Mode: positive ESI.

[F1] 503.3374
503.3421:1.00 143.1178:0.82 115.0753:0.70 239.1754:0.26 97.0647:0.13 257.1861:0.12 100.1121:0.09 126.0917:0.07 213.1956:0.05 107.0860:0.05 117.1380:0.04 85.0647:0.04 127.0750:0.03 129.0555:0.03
Low-mass fragments fit 143.1178 C7H15N2O+, 126.0917 C7H12NO+, 117.1380 C6H17N2+, 115.0753 C6H11O2+, 107.0860 C8H11+, 100.1121 C6H14N+, 97.0647 C6H9O+. RT = 4.1 min

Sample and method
Source given for the study: Homo sapiens
Instrument: Q Exactive
Preparation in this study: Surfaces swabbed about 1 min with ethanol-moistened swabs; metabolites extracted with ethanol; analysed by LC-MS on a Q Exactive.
Setting: house
Extract: ethanol
Material: surface swab
Data set: Homechem LCMS data
